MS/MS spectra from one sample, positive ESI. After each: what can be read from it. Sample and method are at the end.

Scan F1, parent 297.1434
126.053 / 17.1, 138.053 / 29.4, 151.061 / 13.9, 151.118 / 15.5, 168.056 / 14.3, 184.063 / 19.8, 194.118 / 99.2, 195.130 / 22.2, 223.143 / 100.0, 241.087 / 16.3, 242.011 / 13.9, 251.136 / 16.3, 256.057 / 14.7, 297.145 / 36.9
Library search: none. Ranked ion formulas (unconfirmed): C14H21N2O5+, score 0.60. Top candidate: [M+H]+ of C14H20N2O5. Assuming C14H21N2O5+: assigned ions: 251.136 C13H19N2O3+, 223.143 C12H19N2O2+, 194.118 C11H16NO2+, 151.061 C5H11O5+. Mass differences fit CH2O2 to 251.136, C2H2O3 to 223.143. Elutes at 2.9 min.

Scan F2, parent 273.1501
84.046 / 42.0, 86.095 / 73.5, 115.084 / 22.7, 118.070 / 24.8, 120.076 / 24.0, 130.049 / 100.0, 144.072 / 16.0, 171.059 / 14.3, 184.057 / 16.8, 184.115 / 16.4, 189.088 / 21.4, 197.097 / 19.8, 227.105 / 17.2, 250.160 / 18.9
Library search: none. Formula: undetermined. Elutes at 1.7 min.

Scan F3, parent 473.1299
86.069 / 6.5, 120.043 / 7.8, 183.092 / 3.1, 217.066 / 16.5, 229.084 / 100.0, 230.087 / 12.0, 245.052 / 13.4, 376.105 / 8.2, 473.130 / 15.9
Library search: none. Ranked ion formulas (unconfirmed): C21H21N4O9+, score 0.09. Elutes at 2.7 min.

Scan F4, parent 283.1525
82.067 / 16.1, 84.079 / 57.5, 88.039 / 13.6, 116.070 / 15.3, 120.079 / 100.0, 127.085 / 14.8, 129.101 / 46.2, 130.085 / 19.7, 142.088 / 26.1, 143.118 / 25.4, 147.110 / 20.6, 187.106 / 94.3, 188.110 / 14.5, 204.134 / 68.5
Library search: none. Formula: undetermined. Low-mass fragments fit 143.118 C7H15N2O+, 116.070 C5H10NO2+, 88.039 C3H6NO2+. Elutes at 1.8 min.

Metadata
Study organism: Homo sapiens
Instrument: maXis
Run details: medium: tryptic soy broth; material: culture supernatant; strain: Staphylococcus caprae C87; extract: SPE, 100% methanol elution; setting: aerobic; method: C18 reverse phase, positive ESI, maXis Impact HD
Title: HMP cultures full set
